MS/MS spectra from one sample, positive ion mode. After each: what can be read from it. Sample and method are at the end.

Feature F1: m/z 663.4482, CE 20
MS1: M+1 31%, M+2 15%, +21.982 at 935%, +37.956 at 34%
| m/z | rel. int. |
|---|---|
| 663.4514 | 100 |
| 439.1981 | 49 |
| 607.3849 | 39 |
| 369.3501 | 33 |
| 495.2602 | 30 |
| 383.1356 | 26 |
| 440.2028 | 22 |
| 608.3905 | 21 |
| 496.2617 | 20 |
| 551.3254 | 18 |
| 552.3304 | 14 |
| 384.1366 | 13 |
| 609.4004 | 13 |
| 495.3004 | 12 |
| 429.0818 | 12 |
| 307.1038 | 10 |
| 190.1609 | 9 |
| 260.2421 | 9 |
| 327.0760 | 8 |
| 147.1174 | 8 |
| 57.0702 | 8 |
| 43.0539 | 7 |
Ion formula C42H64O4P+; adduct and structure open. Observed at 19.9 min.

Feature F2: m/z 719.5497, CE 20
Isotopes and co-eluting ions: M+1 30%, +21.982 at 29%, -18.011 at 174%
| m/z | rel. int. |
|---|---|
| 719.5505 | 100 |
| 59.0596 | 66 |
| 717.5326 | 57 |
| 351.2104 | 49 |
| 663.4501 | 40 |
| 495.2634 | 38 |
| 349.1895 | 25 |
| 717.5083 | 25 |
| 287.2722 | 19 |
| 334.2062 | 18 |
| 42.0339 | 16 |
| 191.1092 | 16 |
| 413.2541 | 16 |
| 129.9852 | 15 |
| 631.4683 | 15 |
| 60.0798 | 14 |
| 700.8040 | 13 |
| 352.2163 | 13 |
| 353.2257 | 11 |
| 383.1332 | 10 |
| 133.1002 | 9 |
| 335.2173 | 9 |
Low-mass fragments fit 133.1002 C10H13+, 59.0596 C2H7N2+, 42.0339 C2H4N+. Observed at 19.9 min.

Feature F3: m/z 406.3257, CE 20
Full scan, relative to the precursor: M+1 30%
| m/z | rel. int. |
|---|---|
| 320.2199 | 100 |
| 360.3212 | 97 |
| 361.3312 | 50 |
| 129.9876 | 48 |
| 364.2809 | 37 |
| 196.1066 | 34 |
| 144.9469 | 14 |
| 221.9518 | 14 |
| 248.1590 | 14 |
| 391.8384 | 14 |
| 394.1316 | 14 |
Losses from the precursor: C3H6 to 364.2809, CH2O2 to 360.3212. Observed at 19.9 min.

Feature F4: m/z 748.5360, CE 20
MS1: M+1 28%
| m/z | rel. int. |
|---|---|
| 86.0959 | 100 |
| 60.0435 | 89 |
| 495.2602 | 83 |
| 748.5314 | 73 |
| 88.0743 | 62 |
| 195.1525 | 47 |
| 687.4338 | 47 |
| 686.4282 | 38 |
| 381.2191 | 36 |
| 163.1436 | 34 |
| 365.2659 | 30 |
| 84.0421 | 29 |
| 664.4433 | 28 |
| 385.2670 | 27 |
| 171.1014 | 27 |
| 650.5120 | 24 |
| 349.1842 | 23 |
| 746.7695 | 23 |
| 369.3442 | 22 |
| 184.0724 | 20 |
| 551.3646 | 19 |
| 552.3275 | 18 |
Low-mass fragments fit 86.0959 C5H12N+, 60.0435 C2H6NO+. Observed at 19.9 min.

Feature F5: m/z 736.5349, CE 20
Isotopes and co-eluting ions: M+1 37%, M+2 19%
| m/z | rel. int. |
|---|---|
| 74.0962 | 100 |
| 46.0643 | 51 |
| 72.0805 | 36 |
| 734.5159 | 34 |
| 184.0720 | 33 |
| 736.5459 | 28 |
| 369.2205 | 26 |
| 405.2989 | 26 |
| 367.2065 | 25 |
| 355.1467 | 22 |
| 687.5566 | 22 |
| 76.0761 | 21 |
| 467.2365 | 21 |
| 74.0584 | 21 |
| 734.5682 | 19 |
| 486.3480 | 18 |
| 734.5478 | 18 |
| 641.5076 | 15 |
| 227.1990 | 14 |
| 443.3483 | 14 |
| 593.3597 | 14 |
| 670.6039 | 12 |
Low-mass fragments fit 74.0962 C4H12N+, 72.0805 C4H10N+, 46.0643 C2H8N+. Observed at 19.9 min.

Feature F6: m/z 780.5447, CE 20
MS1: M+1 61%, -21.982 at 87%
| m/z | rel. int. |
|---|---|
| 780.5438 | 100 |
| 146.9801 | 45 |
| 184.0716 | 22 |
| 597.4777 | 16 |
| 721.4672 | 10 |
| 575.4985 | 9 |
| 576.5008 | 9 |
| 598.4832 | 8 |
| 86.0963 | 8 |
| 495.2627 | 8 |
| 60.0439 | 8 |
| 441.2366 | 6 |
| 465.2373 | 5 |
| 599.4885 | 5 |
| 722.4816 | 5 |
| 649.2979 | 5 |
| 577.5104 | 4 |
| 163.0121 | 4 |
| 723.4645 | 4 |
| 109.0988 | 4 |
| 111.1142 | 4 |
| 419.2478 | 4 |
A weak lead: PC 34:2, C42H80NO8P, [M+Na]+. Estimated probability 0.54. Observed at 19.9 min.
Peak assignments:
- 780.5438 C42H80NNaO8P+ (precursor)
- 722.4816 C39H72NaO8P+•
- 441.2366 C23H38O6P+
- 163.0121 C3H9NaO4P+
- 146.9801 C2H5NaO4P+
- 86.0963 C5H12N+
- 60.0439 C2H6NO+

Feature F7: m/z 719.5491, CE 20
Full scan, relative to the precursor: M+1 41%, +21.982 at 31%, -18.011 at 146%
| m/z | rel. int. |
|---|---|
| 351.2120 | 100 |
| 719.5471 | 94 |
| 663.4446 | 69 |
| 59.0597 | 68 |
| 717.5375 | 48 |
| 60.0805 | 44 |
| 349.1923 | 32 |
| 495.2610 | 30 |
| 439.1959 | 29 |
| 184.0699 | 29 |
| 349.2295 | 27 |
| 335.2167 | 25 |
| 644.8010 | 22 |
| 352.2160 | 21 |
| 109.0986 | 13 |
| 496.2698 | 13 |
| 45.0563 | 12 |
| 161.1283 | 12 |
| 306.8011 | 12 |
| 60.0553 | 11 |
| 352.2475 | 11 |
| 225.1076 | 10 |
Low-mass fragments fit 60.0805 C3H10N+, 59.0597 C2H7N2+. Observed at 19.9 min.

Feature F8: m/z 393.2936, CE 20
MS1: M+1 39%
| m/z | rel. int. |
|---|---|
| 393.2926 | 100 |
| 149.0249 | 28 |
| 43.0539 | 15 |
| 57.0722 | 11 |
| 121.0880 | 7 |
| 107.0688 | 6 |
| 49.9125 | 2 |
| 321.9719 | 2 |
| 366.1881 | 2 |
Tentative composition C22H42NaO4+. A better scan would help confirm this. Observed at 19.9 min.

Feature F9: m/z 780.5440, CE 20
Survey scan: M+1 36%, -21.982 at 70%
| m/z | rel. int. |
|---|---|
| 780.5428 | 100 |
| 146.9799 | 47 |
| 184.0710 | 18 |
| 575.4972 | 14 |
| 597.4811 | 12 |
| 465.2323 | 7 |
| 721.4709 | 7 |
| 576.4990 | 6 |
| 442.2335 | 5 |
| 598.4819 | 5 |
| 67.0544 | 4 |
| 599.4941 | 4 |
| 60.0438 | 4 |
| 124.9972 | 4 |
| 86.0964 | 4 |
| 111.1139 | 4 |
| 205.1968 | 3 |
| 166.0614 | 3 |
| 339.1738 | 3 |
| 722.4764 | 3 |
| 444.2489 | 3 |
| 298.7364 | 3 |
A weak lead: PC 34:2, C42H80NO8P, [M+Na]+. Estimated probability 0.63. Observed at 19.9 min.
Peak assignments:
- 780.5428 C42H80NNaO8P+ (precursor)
- 721.4709 C39H71NaO8P+ (C3H9N lost)
- 575.4972 C35H68NaO4+
- 444.2489 C22H39NO6P+
- 442.2335 C22H37NO6P+
- 146.9799 C2H5NaO4P+
- 86.0964 C5H12N+
- 67.0544 C5H7+
- 60.0438 C2H6NO+

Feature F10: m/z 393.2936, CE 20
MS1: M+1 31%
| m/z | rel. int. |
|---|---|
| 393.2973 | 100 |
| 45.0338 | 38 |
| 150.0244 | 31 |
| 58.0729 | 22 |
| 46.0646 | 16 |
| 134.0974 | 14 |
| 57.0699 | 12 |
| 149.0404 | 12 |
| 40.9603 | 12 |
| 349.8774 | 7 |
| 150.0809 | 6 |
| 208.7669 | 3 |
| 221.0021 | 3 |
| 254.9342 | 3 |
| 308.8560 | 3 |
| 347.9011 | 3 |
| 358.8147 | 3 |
Low-mass fragments fit 57.0699 C4H9+, 46.0646 C2H8N+. Observed at 19.9 min.

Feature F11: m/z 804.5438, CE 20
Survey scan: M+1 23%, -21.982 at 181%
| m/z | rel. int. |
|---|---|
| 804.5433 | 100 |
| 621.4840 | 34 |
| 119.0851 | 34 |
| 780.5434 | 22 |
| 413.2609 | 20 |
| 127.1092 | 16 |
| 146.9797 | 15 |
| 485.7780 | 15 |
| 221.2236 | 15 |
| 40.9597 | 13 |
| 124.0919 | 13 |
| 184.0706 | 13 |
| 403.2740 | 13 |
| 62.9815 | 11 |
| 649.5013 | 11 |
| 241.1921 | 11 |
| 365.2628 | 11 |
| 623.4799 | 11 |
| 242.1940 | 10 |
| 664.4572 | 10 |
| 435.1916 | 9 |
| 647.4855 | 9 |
Tentative composition C44H80NNaO8P+. Observed at 19.9 min.

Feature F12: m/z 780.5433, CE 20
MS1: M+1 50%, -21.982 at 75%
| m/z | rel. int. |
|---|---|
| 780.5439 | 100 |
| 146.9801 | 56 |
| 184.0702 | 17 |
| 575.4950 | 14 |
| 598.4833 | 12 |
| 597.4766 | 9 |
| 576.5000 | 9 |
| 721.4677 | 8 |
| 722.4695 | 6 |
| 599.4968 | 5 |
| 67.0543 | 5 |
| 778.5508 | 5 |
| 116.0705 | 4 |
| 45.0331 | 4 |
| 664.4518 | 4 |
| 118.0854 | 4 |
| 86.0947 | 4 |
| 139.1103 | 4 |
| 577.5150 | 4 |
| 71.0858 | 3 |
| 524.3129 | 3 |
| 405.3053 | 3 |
A weak lead: PC 34:2, C42H80NO8P, [M+Na]+. Estimated probability 0.64. Observed at 19.9 min.
Peak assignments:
- 780.5439 C42H80NNaO8P+ (precursor)
- 722.4695 C38H70NNaO8P+ (C4H10 lost)
- 599.4968 C37H68NaO4+ (C5H12NO4P lost)
- 577.5150 C37H69O4+
- 575.4950 C35H68NaO4+
- 146.9801 C2H5NaO4P+
- 139.1103 C9H15O+
- 118.0854 C5H12NO2+
- 116.0705 C5H10NO2+
- 71.0858 C5H11+
- 67.0543 C5H7+
- 45.0331 C2H5O+

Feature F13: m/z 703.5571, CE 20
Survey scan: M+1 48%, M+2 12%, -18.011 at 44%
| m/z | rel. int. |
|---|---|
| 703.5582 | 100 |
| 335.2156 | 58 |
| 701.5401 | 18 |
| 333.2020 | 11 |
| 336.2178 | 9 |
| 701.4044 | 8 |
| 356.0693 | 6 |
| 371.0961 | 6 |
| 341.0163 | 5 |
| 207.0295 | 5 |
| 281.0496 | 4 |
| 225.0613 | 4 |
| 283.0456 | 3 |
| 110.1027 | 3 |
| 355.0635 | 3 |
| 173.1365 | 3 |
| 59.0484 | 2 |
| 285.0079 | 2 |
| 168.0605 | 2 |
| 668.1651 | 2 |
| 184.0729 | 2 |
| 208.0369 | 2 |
Tentative composition C45H76NaO4+. A better scan would help confirm this. Observed at 19.9 min.

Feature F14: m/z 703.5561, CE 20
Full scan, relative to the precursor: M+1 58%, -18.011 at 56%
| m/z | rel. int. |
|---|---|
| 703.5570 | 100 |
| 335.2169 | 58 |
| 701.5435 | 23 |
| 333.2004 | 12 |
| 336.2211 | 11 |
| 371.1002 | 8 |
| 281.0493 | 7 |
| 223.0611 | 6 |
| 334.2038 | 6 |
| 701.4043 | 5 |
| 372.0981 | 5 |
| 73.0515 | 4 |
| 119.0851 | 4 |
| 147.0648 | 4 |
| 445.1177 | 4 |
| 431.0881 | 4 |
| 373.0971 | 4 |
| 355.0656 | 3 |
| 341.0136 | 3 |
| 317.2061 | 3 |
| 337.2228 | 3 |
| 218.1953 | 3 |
C45H76NaO4+; most likely C45H76O4 as [M+Na]+. No structure assigned. A better scan would help confirm this. Estimated probability 0.70. Observed at 19.9 min.
Peak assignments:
- 703.5570 C45H76NaO4+ (precursor)
- 335.2169 C18H32NaO4+
- 333.2004 C18H30NaO4+
- 317.2061 C18H30NaO3+
- 147.0648 C6H11O4+
- 119.0851 C9H11+

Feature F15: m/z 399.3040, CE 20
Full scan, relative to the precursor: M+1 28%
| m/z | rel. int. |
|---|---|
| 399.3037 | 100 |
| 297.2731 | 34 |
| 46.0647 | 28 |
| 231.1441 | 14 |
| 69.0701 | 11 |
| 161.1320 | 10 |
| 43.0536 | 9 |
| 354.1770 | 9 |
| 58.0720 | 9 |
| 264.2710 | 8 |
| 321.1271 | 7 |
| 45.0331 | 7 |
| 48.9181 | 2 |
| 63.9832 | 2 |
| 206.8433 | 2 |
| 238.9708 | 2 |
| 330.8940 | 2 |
Low-mass fragments fit 46.0647 C2H8N+, 45.0331 C2H5O+, 43.0536 C3H7+. Observed at 19.9 min.

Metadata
Source: Homo sapiens
Instrument: Bruker TIMS tof MS
Study design: Evaluates filter aided sample preparation (FASP) as a way to isolate both protein and metabolite fractions from one urine sample. Metabolite profiles of FASP filtrate and FASP residue (concentrate) are compared with untreated raw urine by LC-MS.
Sample: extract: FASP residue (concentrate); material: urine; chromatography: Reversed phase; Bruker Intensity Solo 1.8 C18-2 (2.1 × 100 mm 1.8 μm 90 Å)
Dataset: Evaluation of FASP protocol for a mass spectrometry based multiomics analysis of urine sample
